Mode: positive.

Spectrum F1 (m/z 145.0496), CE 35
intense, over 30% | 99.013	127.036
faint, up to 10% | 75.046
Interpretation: Ion formula probably C6H9O4+. Retention 577 s.

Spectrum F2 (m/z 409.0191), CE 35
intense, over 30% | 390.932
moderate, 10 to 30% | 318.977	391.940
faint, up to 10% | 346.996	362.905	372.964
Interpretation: Likely inorganic or metal-containing ion. Retention 593 s.

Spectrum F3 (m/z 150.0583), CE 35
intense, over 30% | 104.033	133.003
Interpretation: Ion formula probably C5H12NO2S+. A better scan would help confirm this. Much of the strong signal is not assigned to this ion. Retention 578 s.

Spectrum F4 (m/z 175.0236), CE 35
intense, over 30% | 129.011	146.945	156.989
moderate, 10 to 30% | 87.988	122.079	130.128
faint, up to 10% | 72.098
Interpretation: Likely inorganic or metal-containing ion. A better scan would help confirm this. Retention 584 s.

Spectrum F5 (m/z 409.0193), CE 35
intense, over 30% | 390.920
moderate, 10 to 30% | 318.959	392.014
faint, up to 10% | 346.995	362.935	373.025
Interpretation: Likely inorganic or metal-containing ion. A better scan would help confirm this. Retention 580 s.

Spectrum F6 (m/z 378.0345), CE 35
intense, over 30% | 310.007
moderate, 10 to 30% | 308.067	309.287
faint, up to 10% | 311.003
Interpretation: Likely inorganic or metal-containing ion. A better scan would help confirm this. Retention 575 s.

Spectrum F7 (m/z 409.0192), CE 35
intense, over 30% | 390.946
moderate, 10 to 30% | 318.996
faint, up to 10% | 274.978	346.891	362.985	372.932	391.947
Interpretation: Likely inorganic or metal-containing ion. A better scan would help confirm this. Retention 590 s.

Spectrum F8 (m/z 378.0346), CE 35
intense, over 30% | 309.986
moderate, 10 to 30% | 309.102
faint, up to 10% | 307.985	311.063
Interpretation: Likely inorganic or metal-containing ion. A better scan would help confirm this. Retention 587 s.

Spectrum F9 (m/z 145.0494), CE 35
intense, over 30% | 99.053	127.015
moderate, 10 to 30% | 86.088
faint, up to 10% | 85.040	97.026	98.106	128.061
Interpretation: Ion formula probably C6H9O4+. A better scan would help confirm this. Much of the strong signal is not assigned to this ion. Retention 575 s.

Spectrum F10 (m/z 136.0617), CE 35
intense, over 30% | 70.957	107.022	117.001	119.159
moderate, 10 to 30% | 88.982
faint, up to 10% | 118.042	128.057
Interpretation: Ion formula probably C5H6N5+. Much of the strong signal is not assigned to this ion. Retention 578 s.

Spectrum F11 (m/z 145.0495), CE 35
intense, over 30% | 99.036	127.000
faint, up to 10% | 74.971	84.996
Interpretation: Ion formula C6H9O4+; adduct and structure open. Much of the strong signal is not assigned to this ion. Retention 593 s.

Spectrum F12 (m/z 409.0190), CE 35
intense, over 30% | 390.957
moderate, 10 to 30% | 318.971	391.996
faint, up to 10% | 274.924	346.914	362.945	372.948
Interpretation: Likely inorganic or metal-containing ion. Retention 582 s.

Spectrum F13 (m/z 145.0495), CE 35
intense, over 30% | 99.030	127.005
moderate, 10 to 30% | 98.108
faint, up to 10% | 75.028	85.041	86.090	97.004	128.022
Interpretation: Ion formula C6H9O4+; adduct and structure open. A better scan would help confirm this. Much of the strong signal is not assigned to this ion. Retention 573 s.

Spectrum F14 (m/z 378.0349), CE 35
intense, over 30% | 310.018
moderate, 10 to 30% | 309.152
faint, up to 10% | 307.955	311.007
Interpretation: Likely inorganic or metal-containing ion. A better scan would help confirm this. Retention 591 s.

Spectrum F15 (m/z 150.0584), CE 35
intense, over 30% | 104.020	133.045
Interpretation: Ion formula probably C5H12NO2S+. A better scan would help confirm this. Much of the strong signal is not assigned to this ion. Retention 580 s.

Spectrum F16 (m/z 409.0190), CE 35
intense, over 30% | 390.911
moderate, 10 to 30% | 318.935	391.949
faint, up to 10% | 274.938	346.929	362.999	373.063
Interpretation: Likely inorganic or metal-containing ion. Retention 583 s.

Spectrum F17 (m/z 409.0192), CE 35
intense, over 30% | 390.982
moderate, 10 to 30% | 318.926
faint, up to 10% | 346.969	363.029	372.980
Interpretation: Likely inorganic or metal-containing ion. A better scan would help confirm this. Retention 579 s.

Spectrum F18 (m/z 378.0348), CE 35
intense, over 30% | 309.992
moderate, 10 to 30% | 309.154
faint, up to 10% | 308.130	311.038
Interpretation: Likely inorganic or metal-containing ion. A better scan would help confirm this. Retention 579 s.

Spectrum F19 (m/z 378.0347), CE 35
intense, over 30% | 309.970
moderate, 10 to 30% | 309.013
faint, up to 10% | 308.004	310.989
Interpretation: Likely inorganic or metal-containing ion. A better scan would help confirm this. Retention 592 s.

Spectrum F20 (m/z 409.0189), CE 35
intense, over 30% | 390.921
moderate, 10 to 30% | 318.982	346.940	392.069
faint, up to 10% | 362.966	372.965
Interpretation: Likely inorganic or metal-containing ion. A better scan would help confirm this. Retention 587 s.

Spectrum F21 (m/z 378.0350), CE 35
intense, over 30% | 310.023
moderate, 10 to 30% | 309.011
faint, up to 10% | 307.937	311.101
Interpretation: Likely inorganic or metal-containing ion. A better scan would help confirm this. Retention 589 s.

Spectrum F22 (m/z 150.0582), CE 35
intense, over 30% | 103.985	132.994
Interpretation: Ion formula probably C5H12NO2S+. A better scan would help confirm this. Much of the strong signal is not assigned to this ion. Retention 576 s.

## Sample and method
Listed for the study as a whole: Jatropha curcas, blank sample
Acquired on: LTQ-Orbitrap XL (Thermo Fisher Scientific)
Run details: dev stage: stage 2; tissue: fruit; isolate: KDRI2022_SE15_JC0002; organism: Jatropha curcas
Title: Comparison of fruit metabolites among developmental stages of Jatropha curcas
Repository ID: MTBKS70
